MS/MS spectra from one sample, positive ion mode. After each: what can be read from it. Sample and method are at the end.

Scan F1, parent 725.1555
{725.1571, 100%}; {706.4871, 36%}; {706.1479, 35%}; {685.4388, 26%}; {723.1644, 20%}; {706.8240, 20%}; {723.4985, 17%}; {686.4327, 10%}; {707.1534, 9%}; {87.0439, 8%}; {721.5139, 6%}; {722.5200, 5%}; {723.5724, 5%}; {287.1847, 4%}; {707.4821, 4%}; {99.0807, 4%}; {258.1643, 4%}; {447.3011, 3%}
Low-mass fragments fit 99.0807 C6H11O+, 87.0439 C4H7O2+. Eluted at 10.7 min.

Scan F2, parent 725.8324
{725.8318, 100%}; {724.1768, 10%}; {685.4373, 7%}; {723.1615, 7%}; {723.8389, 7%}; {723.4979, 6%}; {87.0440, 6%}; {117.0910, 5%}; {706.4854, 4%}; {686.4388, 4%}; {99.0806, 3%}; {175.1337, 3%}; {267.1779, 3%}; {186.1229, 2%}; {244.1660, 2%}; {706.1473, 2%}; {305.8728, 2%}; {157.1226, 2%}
Low-mass fragments fit 157.1226 C9H17O2+, 99.0806 C6H11O+, 87.0440 C4H7O2+. Eluted at 10.8 min.

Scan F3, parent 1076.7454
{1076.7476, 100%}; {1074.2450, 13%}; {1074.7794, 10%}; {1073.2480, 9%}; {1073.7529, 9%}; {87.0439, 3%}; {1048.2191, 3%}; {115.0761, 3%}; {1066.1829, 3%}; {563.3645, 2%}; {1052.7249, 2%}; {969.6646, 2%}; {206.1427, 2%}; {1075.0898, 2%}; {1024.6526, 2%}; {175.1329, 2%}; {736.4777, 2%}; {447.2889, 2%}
Low-mass fragments fit 115.0761 C6H11O2+, 87.0439 C4H7O2+. Eluted at 10.8 min.

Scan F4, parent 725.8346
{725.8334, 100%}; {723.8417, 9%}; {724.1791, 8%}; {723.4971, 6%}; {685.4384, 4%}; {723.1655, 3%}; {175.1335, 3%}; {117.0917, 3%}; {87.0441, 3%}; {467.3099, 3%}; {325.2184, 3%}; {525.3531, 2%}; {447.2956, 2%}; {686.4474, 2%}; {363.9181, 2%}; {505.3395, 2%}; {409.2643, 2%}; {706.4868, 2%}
Low-mass fragments fit 117.0917 C6H13O2+, 87.0441 C4H7O2+. Eluted at 10.8 min.

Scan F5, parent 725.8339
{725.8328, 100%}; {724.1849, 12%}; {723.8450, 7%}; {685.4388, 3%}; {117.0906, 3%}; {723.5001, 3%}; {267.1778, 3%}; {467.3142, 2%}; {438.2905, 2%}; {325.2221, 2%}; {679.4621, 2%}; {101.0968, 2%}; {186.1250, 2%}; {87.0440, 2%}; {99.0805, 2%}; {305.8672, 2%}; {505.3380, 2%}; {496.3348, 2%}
Low-mass fragments fit 101.0968 C6H13O+, 87.0440 C4H7O2+. Eluted at 10.8 min.

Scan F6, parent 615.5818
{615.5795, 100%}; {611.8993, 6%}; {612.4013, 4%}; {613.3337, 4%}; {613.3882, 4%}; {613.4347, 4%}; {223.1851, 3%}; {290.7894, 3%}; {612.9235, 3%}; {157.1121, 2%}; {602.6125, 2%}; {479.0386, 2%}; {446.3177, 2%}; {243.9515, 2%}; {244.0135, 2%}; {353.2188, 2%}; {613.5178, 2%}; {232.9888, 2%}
Best ion formula, uncertain: C38H76N2NaO2+. Another ion of the same compound would help confirm this. Eluted at 10.8 min.

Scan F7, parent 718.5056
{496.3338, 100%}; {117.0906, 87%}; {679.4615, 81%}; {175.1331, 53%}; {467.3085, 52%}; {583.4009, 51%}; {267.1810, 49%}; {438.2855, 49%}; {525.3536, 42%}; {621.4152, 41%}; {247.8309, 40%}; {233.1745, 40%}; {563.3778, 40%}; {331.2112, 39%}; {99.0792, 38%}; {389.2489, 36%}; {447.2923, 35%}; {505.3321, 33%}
No confident match or formula. Eluted at 10.8 min.

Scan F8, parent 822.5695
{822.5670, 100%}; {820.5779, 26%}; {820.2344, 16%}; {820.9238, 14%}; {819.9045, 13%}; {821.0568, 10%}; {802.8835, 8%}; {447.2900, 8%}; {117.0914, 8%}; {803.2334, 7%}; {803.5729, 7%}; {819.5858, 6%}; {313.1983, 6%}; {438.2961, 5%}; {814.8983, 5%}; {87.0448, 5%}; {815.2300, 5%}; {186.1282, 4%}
Low-mass fragments fit 117.0914 C6H13O2+, 87.0448 C4H7O2+. Eluted at 10.8 min.

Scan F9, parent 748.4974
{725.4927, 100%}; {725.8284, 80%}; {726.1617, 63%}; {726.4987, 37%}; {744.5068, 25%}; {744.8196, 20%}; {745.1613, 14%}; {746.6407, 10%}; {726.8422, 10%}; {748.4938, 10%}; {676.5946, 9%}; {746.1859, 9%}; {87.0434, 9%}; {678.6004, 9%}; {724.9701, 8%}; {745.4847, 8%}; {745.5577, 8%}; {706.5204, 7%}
Low-mass fragments fit 87.0434 C4H7O2+. Eluted at 10.8 min.

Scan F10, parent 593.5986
{310.3108, 100%} <C20H40NO+>; {593.6018, 33%} <precursor>; {327.3350, 26%}; {311.3161, 20%}; {328.3412, 11%}; {309.3168, 11%} <C21H41O+>; {338.3459, 6%}; {337.1034, 4%}; {312.3219, 4%}; {591.3708, 4%}; {591.0891, 3%}; {591.8820, 3%}; {590.0887, 3%}; {369.0087, 3%}; {186.2186, 3%}; {232.2047, 3%}; {254.9820, 3%}
Likely CCCCCCCCCCCCCCCCCC(=O)NCCNC(=O)CCCCCCCCCCCCCCCCC or a close isomer (C38H76N2O2, [M+H]+). Likely class: Fatty Acyls. Eluted at 10.9 min.
Chance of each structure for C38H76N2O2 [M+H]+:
- CCCCCCCCCCCCCCCCCC(=O)NCCNC(=O)CCCCCCCCCCCCCCCCC 71%
- CC(C)CCCCCCCCCCCCCCC(=O)NCCNC(=O)CCCCCCCCCCCCCCC(C)C 7%
- none of these 22%

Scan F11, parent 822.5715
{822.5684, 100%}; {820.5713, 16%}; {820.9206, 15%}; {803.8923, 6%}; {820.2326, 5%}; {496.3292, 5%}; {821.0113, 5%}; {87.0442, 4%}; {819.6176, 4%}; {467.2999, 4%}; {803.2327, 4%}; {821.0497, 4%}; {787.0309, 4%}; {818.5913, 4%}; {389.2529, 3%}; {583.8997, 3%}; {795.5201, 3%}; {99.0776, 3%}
Low-mass fragments fit 87.0442 C4H7O2+. Eluted at 10.9 min.

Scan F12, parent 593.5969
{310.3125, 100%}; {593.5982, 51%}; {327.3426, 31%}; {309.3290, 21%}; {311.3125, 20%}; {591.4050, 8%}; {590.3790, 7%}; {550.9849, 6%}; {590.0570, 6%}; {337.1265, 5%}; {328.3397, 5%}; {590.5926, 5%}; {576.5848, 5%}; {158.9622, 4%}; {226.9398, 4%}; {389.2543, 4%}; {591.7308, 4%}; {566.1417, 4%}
Composition C38H77N2O2+; not identified further. A better scan would help confirm this. Eluted at 10.9 min.

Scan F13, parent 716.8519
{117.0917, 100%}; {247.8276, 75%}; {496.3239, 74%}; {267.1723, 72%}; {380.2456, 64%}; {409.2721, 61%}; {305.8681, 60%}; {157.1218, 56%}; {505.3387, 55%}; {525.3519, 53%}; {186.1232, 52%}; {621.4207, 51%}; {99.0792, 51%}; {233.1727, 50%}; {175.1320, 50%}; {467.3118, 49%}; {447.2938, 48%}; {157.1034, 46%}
Low-mass fragments fit 117.0917 C6H13O2+. Eluted at 10.9 min.

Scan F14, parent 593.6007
{310.3106, 100%} <C20H40NO+>; {593.6038, 41%} <precursor>; {327.3366, 22%} <C20H43N2O+>; {311.3130, 19%}; {309.3313, 10%}; {328.3441, 9%}; {591.3712, 9%}; {590.4017, 6%}; {284.9910, 4%}; {312.3144, 4%}; {310.2641, 3%}; {590.7410, 3%}; {497.2867, 3%}; {552.4161, 3%}
Tentatively CCCCCCCCCCCCCCCCCC(=O)NCCNC(=O)CCCCCCCCCCCCCCCCC or a related isomer (C38H76N2O2, [M+H]+). A better scan would help confirm this. Eluted at 10.9 min.
Chance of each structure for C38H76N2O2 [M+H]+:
- CCCCCCCCCCCCCCCCCC(=O)NCCNC(=O)CCCCCCCCCCCCCCCCC 66%
- CC(C)CCCCCCCCCCCCCCC(=O)NCCNC(=O)CCCCCCCCCCCCCCC(C)C 6%
- none of these 28%

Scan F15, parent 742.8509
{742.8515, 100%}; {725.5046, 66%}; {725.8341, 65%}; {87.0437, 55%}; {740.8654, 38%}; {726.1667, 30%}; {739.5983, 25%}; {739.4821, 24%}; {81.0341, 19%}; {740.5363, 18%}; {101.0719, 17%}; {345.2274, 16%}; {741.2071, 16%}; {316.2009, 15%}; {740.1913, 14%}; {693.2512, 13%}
Low-mass fragments fit 87.0437 C4H7O2+, 81.0341 C5H5O+. Eluted at 10.9 min.

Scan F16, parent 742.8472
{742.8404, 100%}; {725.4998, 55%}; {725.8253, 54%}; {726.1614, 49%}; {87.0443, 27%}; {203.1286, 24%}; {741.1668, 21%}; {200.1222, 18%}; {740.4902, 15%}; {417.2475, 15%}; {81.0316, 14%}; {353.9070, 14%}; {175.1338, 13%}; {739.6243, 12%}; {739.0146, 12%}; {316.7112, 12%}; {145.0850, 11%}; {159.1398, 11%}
Low-mass fragments fit 87.0443 C4H7O2+. Eluted at 11.0 min.

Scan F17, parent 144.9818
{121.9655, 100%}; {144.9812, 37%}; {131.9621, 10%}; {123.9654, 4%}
Reads as inorganic or metal-containing ion. Eluted at 11.0 min.

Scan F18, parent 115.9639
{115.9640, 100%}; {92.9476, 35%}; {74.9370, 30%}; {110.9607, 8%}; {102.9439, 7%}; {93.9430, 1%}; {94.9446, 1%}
Reads as inorganic or metal-containing ion. Eluted at 11.1 min.

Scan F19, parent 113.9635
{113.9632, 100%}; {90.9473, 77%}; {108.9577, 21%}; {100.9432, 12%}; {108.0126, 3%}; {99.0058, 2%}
Reads as inorganic or metal-containing ion. Eluted at 11.1 min.

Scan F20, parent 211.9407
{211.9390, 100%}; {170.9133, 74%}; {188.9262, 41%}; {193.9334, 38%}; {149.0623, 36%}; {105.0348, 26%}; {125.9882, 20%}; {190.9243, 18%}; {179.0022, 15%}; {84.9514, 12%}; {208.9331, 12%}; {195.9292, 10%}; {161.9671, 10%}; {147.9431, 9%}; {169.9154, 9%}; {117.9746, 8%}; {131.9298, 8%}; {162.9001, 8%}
Reads as inorganic or metal-containing ion. Eluted at 11.1 min.

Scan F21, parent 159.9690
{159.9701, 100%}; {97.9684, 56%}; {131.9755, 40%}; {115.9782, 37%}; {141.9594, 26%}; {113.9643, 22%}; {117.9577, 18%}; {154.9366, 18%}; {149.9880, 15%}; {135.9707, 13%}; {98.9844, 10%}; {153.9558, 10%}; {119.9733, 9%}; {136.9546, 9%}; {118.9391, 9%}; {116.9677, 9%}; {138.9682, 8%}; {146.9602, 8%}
Reads as inorganic or metal-containing ion. Eluted at 11.1 min.

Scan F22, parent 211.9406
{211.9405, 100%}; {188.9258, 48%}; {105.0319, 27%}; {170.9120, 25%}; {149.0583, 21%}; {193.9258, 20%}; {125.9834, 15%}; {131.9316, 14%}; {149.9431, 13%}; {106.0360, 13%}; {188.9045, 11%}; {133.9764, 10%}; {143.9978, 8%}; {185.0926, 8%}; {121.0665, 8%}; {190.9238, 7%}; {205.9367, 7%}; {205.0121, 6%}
Reads as inorganic or metal-containing ion. Eluted at 11.1 min.

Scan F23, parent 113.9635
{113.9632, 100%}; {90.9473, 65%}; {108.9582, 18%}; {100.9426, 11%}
Reads as inorganic or metal-containing ion. Eluted at 11.1 min.

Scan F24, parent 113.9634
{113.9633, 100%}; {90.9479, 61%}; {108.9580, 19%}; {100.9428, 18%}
Reads as inorganic or metal-containing ion. Eluted at 11.1 min.

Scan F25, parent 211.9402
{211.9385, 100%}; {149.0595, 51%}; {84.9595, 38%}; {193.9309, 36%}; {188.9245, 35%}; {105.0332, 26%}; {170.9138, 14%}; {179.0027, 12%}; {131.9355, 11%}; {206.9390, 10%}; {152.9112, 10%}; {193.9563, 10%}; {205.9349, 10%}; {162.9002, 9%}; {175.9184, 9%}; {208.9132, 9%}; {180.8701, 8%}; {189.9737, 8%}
Reads as inorganic or metal-containing ion. Eluted at 11.2 min.

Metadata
Species: Homo sapiens
MS platform: maXis
Material: feces
Dataset: Danone fermentation study
Tags: fecal, fermentation, fermented foods
MassIVE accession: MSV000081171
